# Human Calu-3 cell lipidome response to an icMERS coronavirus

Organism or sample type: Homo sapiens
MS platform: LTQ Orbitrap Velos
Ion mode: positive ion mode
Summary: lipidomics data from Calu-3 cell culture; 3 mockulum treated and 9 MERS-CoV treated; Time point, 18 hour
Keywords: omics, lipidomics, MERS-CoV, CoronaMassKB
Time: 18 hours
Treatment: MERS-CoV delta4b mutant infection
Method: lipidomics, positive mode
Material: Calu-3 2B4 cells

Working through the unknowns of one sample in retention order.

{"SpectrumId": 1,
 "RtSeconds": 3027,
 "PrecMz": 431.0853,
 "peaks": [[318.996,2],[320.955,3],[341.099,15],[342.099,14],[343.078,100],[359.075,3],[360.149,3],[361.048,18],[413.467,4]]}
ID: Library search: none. Ranked ion formulas (unconfirmed): C19H21NaO8P+ (score 0.42, explains 70%).

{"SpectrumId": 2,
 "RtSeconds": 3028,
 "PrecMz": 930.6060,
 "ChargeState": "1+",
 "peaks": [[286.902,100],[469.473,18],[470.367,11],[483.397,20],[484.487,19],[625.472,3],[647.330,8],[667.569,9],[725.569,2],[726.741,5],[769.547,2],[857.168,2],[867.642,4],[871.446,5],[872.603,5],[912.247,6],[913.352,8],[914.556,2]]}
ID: Best ion formula, uncertain: C49H89NO13P+. Much of the strong signal is not assigned to this ion.

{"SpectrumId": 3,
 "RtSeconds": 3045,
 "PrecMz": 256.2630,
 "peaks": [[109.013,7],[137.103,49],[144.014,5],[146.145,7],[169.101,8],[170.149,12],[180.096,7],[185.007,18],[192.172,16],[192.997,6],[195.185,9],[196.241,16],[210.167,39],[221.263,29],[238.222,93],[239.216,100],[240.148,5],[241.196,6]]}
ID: Best ion formula, uncertain: C16H34NO+. Much of the strong signal is not assigned to this ion.

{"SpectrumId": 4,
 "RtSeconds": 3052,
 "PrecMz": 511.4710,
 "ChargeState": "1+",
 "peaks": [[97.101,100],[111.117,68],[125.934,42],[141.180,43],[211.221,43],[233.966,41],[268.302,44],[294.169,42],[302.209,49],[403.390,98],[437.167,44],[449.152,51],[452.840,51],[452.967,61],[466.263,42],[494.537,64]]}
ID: Best ion formula, uncertain: C32H63O4+.

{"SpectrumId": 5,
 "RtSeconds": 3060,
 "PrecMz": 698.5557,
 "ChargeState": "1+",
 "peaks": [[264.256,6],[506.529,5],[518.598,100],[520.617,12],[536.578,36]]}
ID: Composition C40H76NO8+; not identified further. This scan alone may not settle the call. Much of the strong signal is not assigned to this ion.

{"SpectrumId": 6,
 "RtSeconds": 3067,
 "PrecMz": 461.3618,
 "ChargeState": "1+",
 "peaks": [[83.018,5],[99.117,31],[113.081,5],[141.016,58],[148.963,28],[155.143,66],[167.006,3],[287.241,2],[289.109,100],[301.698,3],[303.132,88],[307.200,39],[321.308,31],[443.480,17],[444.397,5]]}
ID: Composition C29H49O4+; not identified further. This scan alone may not settle the call. Much of the strong signal is not assigned to this ion.

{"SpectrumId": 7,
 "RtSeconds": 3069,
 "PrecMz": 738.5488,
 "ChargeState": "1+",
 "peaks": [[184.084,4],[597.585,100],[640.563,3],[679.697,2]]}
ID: Best ion formula, uncertain: C40H77NNaO9+. This ion alone may not settle the call.

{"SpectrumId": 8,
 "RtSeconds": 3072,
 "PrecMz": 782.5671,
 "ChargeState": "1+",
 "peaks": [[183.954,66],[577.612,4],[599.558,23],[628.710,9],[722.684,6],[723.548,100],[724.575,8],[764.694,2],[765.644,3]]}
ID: Best ion formula, uncertain: C44H81NO8P+. Much of the strong signal is not assigned to this ion.

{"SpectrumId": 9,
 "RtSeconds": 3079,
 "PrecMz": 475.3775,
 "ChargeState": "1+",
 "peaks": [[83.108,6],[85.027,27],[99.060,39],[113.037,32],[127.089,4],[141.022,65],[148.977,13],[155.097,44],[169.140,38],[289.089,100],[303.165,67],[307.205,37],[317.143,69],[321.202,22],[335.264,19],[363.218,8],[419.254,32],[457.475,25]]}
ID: Composition C30H51O4+; not identified further. This scan alone may not settle the call. Much of the strong signal is not assigned to this ion.

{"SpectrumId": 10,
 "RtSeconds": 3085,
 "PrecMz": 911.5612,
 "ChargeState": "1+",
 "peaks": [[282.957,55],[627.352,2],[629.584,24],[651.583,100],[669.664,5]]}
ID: Probably PI 38:3, C47H85O13P, as [M+Na]+. This scan alone may not settle the call.
Peak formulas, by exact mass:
  629.584 C40H78NaO3+

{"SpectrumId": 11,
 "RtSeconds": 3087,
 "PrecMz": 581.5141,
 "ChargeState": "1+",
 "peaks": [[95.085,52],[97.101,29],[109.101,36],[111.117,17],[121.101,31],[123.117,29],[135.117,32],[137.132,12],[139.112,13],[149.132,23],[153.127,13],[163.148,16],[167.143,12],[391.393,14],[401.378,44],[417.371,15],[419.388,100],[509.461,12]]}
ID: Best ion formula, uncertain: C36H69O5+.
Peak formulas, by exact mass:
  419.388 C28H51O2+
  391.393 C27H51O+
  167.143 C11H19O+
  163.148 C12H19+
  153.127 C10H17O+
  149.132 C11H17+
  139.112 C9H15O+
  137.132 C10H17+
  135.117 C10H15+
  123.117 C9H15+
  121.101 C9H13+
  111.117 C8H15+
  109.101 C8H13+
  97.101 C7H13+
  95.085 C7H11+

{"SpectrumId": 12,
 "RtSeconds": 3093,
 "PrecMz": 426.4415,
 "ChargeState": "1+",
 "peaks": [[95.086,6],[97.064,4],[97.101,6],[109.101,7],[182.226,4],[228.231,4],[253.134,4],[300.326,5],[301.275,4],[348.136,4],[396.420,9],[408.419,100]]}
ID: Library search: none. No confident formula. By mass alone: 109.101 C8H13+, 97.101 C7H13+, 95.086 C7H11+.

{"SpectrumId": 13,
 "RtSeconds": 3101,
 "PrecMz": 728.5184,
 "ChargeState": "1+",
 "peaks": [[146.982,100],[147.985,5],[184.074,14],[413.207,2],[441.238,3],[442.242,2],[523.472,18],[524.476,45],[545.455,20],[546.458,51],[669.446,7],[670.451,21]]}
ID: Likely formula C38H76NO8P ([M+Na]+, ion C38H76NNaO8P+).
Peak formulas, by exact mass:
  669.446 C35H67NaO8P+
  523.472 C33H63O4+
  146.982 C2H5NaO4P+

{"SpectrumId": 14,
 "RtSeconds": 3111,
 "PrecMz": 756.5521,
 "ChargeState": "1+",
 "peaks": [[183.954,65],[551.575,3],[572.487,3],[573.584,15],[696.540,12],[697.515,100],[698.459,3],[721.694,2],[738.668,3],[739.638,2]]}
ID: Best ion formula, uncertain: C42H79NO8P+.
Peak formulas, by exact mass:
  697.515 C40H74O7P+

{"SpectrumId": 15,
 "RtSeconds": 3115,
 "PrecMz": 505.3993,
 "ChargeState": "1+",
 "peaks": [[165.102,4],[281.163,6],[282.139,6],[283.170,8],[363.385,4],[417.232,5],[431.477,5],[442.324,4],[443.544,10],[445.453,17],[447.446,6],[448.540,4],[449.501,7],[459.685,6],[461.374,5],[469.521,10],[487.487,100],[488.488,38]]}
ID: Best ion formula, uncertain: C30H53N2O4+. This scan alone may not settle the call.
